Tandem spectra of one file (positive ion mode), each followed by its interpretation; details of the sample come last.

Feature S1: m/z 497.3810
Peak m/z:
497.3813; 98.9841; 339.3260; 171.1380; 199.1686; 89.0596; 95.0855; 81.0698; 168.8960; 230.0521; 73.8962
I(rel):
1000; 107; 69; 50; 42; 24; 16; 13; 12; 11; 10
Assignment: By mass alone: 171.1380 C10H19O2+, 95.0855 C7H11+, 89.0596 C4H9O2+. Possible markers: 89.0596 (polyethylene glycol unit). Formula candidates: C27H54NaO6+ 0.28. Retention 8.9 min.

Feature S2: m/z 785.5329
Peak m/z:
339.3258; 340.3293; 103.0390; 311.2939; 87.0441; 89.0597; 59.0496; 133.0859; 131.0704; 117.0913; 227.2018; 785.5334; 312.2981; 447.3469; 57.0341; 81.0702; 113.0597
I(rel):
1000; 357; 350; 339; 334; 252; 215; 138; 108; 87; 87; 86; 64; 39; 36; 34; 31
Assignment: By mass alone: 103.0390 C4H7O3+, 89.0597 C4H9O2+, 87.0441 C4H7O2+. Possible markers: 89.0597 (polyethylene glycol unit). Retention 8.9 min.

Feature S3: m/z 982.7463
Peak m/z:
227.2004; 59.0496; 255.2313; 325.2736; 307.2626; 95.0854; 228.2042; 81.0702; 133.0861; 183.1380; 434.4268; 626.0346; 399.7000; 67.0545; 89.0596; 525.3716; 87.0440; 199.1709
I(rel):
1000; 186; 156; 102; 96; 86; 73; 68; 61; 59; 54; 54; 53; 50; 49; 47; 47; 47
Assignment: By mass alone: 95.0854 C7H11+, 81.0702 C6H9+, 59.0496 C3H7O+. Retention 9.4 min.

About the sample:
Source: Homo sapiens
Acquired on: Q Exactive
Study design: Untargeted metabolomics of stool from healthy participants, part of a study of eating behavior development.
Method: C18 RP-UHPLC, Q Exactive, positive mode
Material: stool
Clinical group: healthy
Extract: ethanol-water (9:1)
Title: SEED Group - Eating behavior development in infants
